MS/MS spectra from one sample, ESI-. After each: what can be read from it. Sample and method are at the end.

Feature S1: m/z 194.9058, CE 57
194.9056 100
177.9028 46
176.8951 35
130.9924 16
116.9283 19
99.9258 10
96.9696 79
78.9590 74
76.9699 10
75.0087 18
Reads as inorganic or metal-containing ion. The spectrum may be mixed. tR 8.1 min.

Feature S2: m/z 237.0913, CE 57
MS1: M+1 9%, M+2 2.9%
237.0912 100 C8H17N2O4S- (precursor)
208.9945 15
190.9838 5
165.0042 4
146.9942 18
116.9284 3
106.9808 4 C2H3O3S- (loss of C6H14N2O)
103.9201 4
89.0435 3 C4H9S- (loss of C4H8N2O4)
79.9573 67
[M-H]- of C8H18N2O4S; best candidate, uncertain: 4-(2-Hydroxyethyl)-1-piperazineethanesulfonic acid, O=S(=O)(O)CCN1CCN(CCO)CC1. tR 8.0 min.
Ranked candidates for C8H18N2O4S [M-H]-: 60% 4-(2-Hydroxyethyl)-1-piperazineethanesulfonic acid, O=S(=O)(O)CCN1CCN(CCO)CC1 | 40% other

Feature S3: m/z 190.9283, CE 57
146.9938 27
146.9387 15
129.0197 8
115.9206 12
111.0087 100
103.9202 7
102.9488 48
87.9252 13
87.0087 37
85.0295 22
Reads as inorganic or metal-containing ion. The spectrum may be mixed. tR 8.1 min.

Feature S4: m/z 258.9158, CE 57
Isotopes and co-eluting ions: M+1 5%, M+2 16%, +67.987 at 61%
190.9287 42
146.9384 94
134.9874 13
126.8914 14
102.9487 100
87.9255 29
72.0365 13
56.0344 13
Reads as inorganic or metal-containing ion. tR 7.5 min.

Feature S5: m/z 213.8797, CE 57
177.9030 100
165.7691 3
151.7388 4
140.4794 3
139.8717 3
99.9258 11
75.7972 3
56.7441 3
Reads as inorganic or metal-containing ion. This scan alone may not settle the call. tR 7.6 min.

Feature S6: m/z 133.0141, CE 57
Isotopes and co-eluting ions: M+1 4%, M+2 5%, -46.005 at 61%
133.0139 19 C4H5O5- (precursor)
115.9211 34
115.0037 100 C4H3O4- (loss of H2O)
72.9930 14 C2HO3- (loss of C2H4O2)
71.0139 73 C3H3O2- (loss of CH2O3)
Composition C4H5O5-; not identified further. This scan alone may not settle the call. tR 8.1 min.

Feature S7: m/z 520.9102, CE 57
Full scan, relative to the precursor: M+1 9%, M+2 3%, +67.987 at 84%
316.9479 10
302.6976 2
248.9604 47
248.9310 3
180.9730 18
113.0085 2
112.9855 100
Reads as inorganic or metal-containing ion. tR 7.7 min.

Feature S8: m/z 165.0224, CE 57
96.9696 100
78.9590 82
Reads as inorganic or metal-containing ion. This scan alone may not settle the call. The spectrum may be mixed. tR 8.1 min.

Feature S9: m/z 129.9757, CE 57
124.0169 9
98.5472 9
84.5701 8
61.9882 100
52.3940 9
Reads as inorganic or metal-containing ion. This scan alone may not settle the call. tR 7.8 min.

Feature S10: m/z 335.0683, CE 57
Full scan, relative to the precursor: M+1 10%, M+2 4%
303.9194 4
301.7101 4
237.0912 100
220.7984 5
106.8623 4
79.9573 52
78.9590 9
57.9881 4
Reads as inorganic or metal-containing ion. tR 8.0 min.

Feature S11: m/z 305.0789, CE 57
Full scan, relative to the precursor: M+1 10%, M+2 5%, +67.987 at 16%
305.0790 10 C9H18N2NaO6S- (precursor)
237.1320 2
237.0912 100 C8H17N2O4S- (loss of CHNaO2)
237.0630 3
116.9285 2
106.9812 3
79.9573 44
78.9590 3
[M-H+HCOONa]- of C8H18N2O4S; best candidate, uncertain: 4-(2-Hydroxyethyl)-1-piperazineethanesulfonic acid, O=S(=O)(O)CCN1CCN(CCO)CC1. This ion alone may not settle the call. tR 8.0 min.

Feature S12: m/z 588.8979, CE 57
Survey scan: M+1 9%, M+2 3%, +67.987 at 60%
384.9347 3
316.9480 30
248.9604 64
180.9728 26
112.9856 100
Reads as inorganic or metal-containing ion. tR 7.7 min.

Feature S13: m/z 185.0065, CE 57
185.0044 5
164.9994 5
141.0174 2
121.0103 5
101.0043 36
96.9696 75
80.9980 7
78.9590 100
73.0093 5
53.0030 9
Reads as inorganic or metal-containing ion. The spectrum may be mixed. tR 8.1 min.

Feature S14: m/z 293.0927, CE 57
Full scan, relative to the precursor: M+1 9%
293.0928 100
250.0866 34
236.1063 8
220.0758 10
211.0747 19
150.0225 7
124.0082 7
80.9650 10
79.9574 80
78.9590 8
Tentative formulas, best first: C9H17N4O5S- 0.10. Losses from the precursor: HNCO to 250.0866. tR 8.1 min.

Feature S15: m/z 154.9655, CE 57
154.9653 18 C2H3O6S- (precursor)
96.9600 100 HO4S- hydrogen sulfate
79.9573 3
78.9590 8
75.0087 28 C2H3O3- (loss of SO3)
[M-H]- of C2H4O6S, probably 2-(sulfooxy)acetic acid, O=C(O)COS(=O)(=O)O. Likely class: Organic sulfuric acids and derivatives. tR 8.1 min.
Ranked candidates for C2H4O6S [M-H]-: 79% 2-(sulfooxy)acetic acid, O=C(O)COS(=O)(=O)O | 21% other

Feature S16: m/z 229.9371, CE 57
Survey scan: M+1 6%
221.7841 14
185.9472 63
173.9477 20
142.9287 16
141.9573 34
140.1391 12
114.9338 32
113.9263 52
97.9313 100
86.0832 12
Reads as inorganic or metal-containing ion. tR 8.2 min.

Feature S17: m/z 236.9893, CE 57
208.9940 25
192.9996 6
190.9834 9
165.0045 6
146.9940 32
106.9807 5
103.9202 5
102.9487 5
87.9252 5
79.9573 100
Tentative formulas, best first: C7H9O5S2- 0.65. Under C7H9O5S2-: main product ions: 208.9940 C6H9O4S2-, 192.9996 C6H9O3S2-, 190.9834 C6H7O3S2-, 165.0045 C5H9O2S2-, 146.9940 C5H7OS2-, 106.9807 C2H3O3S-. The spectrum may be mixed. tR 8.1 min.

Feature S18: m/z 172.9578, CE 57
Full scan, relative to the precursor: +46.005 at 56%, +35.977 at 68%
172.9579 11 C2H5O5S2- (precursor)
154.9473 100 C2H3O4S2- (loss of H2O)
128.8784 2
94.9806 2
76.9700 14 CHO2S- (loss of CH4O3S)
Ion formula probably C2H5O5S2-. This ion alone may not settle the call. tR 7.6 min.

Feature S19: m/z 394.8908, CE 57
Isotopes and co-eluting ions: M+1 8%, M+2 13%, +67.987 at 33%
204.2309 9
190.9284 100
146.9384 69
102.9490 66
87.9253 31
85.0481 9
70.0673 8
Reads as inorganic or metal-containing ion. tR 7.6 min.

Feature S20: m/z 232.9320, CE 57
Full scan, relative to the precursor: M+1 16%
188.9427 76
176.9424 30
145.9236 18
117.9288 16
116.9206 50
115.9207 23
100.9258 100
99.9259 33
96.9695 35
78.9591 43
Reads as inorganic or metal-containing ion. tR 8.0 min.

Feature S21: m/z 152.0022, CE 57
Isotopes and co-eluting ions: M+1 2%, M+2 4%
152.0021 35 C3H6NO4S- (precursor)
95.0007 3
80.9652 100 HO3S- (loss of C3H5NO)
79.9574 13
78.9591 4
C3H6NO4S-; most likely C3H7NO4S as [M-H]-. No structure assigned. Likely class: Organic sulfonic acids and derivatives. tR 7.6 min.

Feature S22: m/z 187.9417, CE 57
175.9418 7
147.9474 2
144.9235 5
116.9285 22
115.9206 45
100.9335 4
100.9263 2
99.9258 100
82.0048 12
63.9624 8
Reads as inorganic or metal-containing ion. tR 8.1 min.

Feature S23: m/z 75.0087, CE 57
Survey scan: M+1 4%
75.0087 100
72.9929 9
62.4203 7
Composition C2H3O3-; not identified further. This ion alone may not settle the call. tR 7.8 min.

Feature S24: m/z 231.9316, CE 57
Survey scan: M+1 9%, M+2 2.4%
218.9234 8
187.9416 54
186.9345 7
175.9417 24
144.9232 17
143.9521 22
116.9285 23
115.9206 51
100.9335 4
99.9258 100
Reads as inorganic or metal-containing ion. tR 7.5 min.

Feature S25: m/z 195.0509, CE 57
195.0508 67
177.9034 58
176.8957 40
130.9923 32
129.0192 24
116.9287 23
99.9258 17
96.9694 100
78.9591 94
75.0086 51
Composition C6H11O7-; not identified further. Much of the strong signal is not assigned to this ion. The spectrum may be mixed. tR 8.1 min.

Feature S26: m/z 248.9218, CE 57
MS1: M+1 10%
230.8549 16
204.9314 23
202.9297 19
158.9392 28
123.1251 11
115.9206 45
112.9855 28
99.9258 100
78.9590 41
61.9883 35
Reads as inorganic or metal-containing ion. tR 8.1 min.

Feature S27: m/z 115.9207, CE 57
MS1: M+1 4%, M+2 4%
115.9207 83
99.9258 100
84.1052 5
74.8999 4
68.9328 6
Reads as inorganic or metal-containing ion. tR 8.1 min.

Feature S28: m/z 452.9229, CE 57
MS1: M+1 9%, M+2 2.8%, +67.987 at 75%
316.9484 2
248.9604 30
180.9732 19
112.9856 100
Reads as inorganic or metal-containing ion. tR 7.7 min.

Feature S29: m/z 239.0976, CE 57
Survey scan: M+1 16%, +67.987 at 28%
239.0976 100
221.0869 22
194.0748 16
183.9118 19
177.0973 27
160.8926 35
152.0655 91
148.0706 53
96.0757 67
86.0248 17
Losses from the precursor: H2O to 221.0869, CH3NO to 194.0748. tR 7.6 min.

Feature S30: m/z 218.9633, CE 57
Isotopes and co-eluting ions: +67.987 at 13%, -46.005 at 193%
172.9579 88 C2H5O5S2- (loss of CH2O2)
154.9473 100 C2H3O4S2- (loss of CH2O2 + H2O)
76.5435 10
50.4808 9
Ion formula probably C3H7O7S2-. This scan alone may not settle the call. tR 7.6 min.

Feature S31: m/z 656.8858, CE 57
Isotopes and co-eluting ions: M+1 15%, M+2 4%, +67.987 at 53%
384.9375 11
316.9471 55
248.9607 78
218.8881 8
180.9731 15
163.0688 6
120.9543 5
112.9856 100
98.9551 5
Reads as inorganic or metal-containing ion. tR 7.7 min.

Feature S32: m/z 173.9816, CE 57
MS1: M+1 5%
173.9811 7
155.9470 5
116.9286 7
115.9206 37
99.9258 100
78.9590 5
Reads as inorganic or metal-containing ion. tR 8.1 min.

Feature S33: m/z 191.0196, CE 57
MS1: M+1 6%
191.0195 23 C6H7O7- (precursor)
146.9939 29 C4H3O6- (loss of C2H4O)
146.9387 19
115.9207 11
111.0087 100 C5H3O3- (loss of CH4O4)
103.9202 7
102.9488 56
87.9252 16
87.0087 46 C3H3O3- (loss of C3H4O4)
85.0295 27 C4H5O2- (loss of C2H2O5)
[M-H]- of C6H8O7, probably Citric acid, O=C(O)CC(O)(CC(=O)O)C(=O)O. Likely class: Carboxylic acids and derivatives. tR 8.1 min.
Ranked candidates for C6H8O7 [M-H]-: 86% Citric acid, O=C(O)CC(O)(CC(=O)O)C(=O)O | 14% other

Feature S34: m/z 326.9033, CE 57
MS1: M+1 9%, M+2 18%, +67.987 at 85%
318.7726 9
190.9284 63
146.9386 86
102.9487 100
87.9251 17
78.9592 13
Reads as inorganic or metal-containing ion. tR 7.6 min.

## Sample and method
Instrument: Thermo Q Exactive HF hybrid Orbitrap
Run type: blank
Project: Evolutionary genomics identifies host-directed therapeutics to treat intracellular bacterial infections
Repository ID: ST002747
